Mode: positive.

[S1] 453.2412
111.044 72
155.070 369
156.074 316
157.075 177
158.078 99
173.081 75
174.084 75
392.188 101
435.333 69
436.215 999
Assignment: Losses from the precursor: NH3 to 436.215. Fragments with one fitting formula: 155.070 C8H11O3+, 111.044 C6H7O2+. RT 7.6 min.

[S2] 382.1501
111.044 40 C6H7O2+
149.060 71 C9H9O2+
155.071 374 C8H11O3+
173.081 71 C8H13O4+
199.096 47
217.107 999 C10H17O5+
365.124 42 C18H21O8+ (loss of NH3)
Assignment: Ion C18H24NO8+, likely [M+NH4]+ of C18H20O8; structure open. Class: Carboxylic acids and derivatives. RT 8.4 min.
Candidates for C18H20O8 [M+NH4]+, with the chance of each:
- O=C1CCCCC(=O)OCCOC(=O)c2cccc(c2)C(=O)OCCO1 (0.11)
- O=C1CCCCC(=O)OCCOC(=O)c2ccccc2C(=O)OCCO1 (in silico) (0.08)
- something else (0.81)

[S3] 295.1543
93.070 65 C7H9+
95.086 63 C7H11+
105.070 81 C8H9+
107.086 201 C8H11+
109.065 92 C7H9O+
121.101 118 C9H13+
131.086 179 C10H11+
149.024 999 C8H5O3+
149.096 170 C10H13O+
167.107 88 C10H15O2+
Assignment: Ion C16H23O5+, likely [M+H]+ of C16H22O5; structure open. RT 9.4 min.

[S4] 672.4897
87.044 65 C4H7O2+
97.065 287 C6H9O+
115.076 999 C6H11O2+
117.091 262 C6H13O2+
175.133 116 C9H19O3+
233.176 56 C12H25O4+
Assignment: Ion C33H70NO12+, likely [M+NH4]+ of C33H66O12; structure open. RT 9.9 min.
Candidates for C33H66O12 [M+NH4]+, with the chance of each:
- CC(O)COC(C)COC(C)COC(C)COC(C)COC(C)COC(C)COC(C)COC(C)COC(C)COCC1CO1 (in silico) (0.13)
- something else (0.87)

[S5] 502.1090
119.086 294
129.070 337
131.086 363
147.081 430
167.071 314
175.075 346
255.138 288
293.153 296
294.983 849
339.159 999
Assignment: Formula candidates: C18H26NNaO12P+ (score 0.10, explains 100%). Fragments with one fitting formula: 167.071 C9H11O3+, 131.086 C10H11+, 129.070 C10H9+, 119.086 C9H11+. RT 10.0 min.

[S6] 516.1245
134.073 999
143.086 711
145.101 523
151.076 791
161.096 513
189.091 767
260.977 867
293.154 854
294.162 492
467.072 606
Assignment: Formula candidates: C19H28NNaO12P+ (score 0.09, explains 100%). Fragments with one fitting formula: 151.076 C9H11O2+, 145.101 C11H13+, 143.086 C11H11+. RT 10.6 min.

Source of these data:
Source given for the study: environmental samples
MS platform: Q Exactive
Sample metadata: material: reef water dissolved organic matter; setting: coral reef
Study: Moorea2021 Diel PearlJam Recharge
Keywords: Coral reefs, DOM
